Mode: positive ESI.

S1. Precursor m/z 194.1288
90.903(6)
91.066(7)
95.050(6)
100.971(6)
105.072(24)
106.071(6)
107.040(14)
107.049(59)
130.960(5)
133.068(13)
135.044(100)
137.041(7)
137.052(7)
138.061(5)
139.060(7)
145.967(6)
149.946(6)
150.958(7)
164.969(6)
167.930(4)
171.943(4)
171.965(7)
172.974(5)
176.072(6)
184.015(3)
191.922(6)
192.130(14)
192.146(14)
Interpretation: Ion formula C10H16N3O+; adduct and structure open. This scan alone may not settle the call. RT = 12.0 min

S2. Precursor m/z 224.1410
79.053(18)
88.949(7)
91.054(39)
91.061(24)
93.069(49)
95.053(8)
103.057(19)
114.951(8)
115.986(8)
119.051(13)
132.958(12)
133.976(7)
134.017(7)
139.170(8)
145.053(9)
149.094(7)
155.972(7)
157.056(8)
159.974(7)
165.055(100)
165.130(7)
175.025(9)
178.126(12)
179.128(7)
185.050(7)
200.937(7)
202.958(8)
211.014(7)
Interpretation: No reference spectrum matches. Ranked ion formulas (unconfirmed): C11H18N3O2+ (43% of fragment height). Top candidate: [M+H]+ of C11H17N3O2. Assuming C11H18N3O2+: main product ions: 119.051 C8H7O+, 93.069 C7H9+, 91.054 C7H7+, 79.053 C6H7+. RT = 12.0 min

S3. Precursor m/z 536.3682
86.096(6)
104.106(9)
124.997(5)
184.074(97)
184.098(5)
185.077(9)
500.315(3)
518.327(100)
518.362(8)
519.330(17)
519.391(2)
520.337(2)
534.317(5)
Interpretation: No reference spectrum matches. No confident formula. Small ions: 104.106 C5H14NO+, 86.096 C5H12N+. RT = 12.1 min

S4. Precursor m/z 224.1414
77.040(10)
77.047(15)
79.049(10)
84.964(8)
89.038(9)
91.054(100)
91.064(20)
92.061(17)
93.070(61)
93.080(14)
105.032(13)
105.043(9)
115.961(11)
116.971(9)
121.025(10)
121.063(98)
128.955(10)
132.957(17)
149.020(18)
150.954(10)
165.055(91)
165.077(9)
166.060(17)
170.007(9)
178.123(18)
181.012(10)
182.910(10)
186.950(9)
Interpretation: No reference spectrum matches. Ranked ion formulas (unconfirmed): C11H18N3O2+ (68% of fragment height). RT = 12.1 min

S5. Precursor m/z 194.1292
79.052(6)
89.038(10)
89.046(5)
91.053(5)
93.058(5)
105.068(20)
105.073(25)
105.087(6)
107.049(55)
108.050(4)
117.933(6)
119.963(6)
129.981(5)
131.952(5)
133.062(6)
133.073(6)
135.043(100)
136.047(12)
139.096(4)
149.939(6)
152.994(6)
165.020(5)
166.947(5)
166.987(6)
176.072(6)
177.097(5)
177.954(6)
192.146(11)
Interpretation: Ion formula C10H16N3O+; adduct and structure open. This scan alone may not settle the call. RT = 12.1 min

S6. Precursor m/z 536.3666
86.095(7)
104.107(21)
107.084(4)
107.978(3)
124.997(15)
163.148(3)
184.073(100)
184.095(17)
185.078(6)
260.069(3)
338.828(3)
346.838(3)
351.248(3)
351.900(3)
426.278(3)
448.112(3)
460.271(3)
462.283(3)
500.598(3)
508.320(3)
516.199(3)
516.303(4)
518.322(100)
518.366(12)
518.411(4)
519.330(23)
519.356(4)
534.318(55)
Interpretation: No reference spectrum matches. No confident formula. Small ions: 104.107 C5H14NO+, 86.095 C5H12N+. RT = 12.2 min

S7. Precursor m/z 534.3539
86.096(11) "C5H12N+"
104.106(28) "C5H14NO+"
112.116(13)
124.996(25)
135.077(11)
156.887(11)
175.149(11) "C13H19+"
178.123(16) "C11H16NO+"
178.142(11) "C8H20NO3+"
184.076(100)
185.081(16)
190.042(11)
210.919(11)
227.966(10)
250.935(11)
298.955(11)
335.261(11)
340.857(10)
342.872(11)
347.794(11)
351.242(13)
424.819(10)
431.216(12)
438.309(11)
491.085(13)
493.165(10)
518.324(76) "C26H49NO7P+ (loss of CH4)"
518.402(17)
Interpretation: Best ion formula, uncertain: C27H53NO7P+. This scan alone may not settle the call. (p = 0.69). RT = 12.2 min

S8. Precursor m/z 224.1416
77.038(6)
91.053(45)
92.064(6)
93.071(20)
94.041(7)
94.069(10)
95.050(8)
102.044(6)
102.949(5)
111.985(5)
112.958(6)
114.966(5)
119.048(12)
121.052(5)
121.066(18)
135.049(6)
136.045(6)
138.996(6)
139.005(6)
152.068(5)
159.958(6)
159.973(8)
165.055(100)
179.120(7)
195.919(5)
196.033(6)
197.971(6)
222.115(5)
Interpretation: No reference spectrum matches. Ranked ion formulas (unconfirmed): C11H18N3O2+ (65% of fragment height). Small ions: 93.071 C7H9+. RT = 12.3 min

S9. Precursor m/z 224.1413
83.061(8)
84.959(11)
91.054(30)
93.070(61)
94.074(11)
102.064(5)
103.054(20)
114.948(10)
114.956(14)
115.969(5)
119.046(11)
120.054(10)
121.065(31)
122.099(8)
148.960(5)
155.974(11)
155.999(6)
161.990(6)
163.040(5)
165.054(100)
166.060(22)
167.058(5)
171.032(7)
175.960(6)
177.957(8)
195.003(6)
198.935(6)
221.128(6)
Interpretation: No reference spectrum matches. Ranked ion formulas (unconfirmed): C11H18N3O2+ (51% of fragment height). Small ions: 83.061 C4H7N2+. RT = 12.3 min

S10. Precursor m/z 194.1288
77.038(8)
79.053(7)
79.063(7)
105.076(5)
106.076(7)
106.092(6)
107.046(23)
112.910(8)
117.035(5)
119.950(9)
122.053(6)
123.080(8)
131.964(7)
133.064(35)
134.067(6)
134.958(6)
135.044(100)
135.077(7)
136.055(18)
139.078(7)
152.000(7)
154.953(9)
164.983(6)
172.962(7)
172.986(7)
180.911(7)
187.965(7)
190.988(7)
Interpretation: Ion formula C10H16N3O+; adduct and structure open. This scan alone may not settle the call. RT = 12.4 min

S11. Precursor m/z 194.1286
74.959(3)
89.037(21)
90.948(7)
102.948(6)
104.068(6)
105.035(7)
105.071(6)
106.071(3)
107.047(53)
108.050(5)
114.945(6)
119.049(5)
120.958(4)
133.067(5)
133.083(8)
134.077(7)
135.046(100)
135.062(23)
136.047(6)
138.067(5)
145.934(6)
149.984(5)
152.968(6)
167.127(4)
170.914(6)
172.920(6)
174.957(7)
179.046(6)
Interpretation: Ion formula C10H16N3O+; adduct and structure open. This scan alone may not settle the call. Much of the strong signal is not assigned to this ion. RT = 12.4 min

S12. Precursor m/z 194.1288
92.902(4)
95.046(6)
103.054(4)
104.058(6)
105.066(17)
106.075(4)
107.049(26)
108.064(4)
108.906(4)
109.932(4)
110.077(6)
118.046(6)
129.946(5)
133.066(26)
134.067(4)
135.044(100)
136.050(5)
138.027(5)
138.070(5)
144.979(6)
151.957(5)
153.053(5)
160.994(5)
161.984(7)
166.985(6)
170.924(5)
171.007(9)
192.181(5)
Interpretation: Ion formula C10H16N3O+; adduct and structure open. This scan alone may not settle the call. Much of the strong signal is not assigned to this ion. RT = 12.4 min

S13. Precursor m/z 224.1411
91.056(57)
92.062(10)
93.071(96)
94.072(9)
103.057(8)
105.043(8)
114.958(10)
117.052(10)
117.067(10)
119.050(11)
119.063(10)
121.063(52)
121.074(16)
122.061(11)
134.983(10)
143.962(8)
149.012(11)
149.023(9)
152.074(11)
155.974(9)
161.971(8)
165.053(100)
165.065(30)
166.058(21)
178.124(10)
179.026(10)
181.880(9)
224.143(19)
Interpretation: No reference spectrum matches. No confident formula. Precursor loses C3H9N to 165.065. Small ions: 93.071 C7H9+. RT = 12.6 min

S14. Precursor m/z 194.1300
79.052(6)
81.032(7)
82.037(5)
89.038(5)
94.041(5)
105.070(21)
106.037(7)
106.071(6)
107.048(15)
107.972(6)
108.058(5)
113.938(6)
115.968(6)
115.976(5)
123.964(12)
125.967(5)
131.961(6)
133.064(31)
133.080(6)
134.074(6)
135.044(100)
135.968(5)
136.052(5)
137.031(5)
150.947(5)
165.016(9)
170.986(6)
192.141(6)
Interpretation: Ion formula C10H16N3O+; adduct and structure open. This scan alone may not settle the call. RT = 12.6 min

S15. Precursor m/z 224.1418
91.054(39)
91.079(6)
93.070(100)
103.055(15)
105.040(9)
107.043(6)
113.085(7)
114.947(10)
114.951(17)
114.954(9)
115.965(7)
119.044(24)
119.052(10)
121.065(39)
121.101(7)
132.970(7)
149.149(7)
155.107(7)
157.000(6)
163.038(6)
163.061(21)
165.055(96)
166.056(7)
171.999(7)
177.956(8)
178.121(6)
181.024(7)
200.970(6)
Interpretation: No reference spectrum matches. Ranked ion formulas (unconfirmed): C11H18N3O2+ (52% of fragment height). RT = 12.7 min

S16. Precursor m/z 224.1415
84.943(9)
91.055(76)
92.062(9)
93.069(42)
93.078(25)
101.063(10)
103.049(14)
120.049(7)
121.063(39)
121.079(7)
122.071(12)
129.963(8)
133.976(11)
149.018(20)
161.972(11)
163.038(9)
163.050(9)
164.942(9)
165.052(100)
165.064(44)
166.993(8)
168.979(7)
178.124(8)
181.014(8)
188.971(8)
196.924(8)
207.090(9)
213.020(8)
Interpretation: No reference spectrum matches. Ranked ion formulas (unconfirmed): C11H18N3O2+ (58% of fragment height). RT = 12.7 min

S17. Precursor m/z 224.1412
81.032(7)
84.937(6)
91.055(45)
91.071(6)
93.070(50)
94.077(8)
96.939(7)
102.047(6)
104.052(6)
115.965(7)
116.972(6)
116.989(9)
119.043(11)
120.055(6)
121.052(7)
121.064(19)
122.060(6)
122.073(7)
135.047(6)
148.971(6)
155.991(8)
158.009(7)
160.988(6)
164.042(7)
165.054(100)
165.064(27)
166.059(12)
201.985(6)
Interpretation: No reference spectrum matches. Ranked ion formulas (unconfirmed): C11H18N3O2+ (59% of fragment height). Precursor loses C3H9N to 165.064. RT = 12.8 min

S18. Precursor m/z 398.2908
84.041(5)
90.054(5) "C3H8NO2+"
127.999(5) "C4H2NO4+"
136.952(6)
178.119(8)
197.216(5)
201.096(4)
264.258(7)
264.270(6) "C18H34N+"
265.248(13)
269.889(4)
276.875(5)
279.884(5)
282.278(14) "C18H36NO+"
282.829(5)
285.055(6)
300.290(100) "C18H38NO2+ (loss of C4H2O3)"
300.340(7)
300.357(5)
301.293(17)
301.307(12)
302.789(5)
331.831(6)
333.830(13)
347.825(4)
349.885(5)
351.839(5)
352.832(7)
Interpretation: Best ion formula, uncertain: C22H40NO5+. This scan alone may not settle the call. (p = 0.81). RT = 12.8 min

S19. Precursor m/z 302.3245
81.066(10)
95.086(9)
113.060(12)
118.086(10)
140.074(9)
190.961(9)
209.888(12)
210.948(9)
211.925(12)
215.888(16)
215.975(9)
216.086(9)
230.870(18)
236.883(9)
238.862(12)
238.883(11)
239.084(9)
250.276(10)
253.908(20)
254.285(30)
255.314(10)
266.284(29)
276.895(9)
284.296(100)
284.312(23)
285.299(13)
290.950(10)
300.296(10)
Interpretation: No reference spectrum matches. No confident formula. Precursor loses H2O to 284.312. Small ions: 95.086 C7H11+. RT = 13.0 min
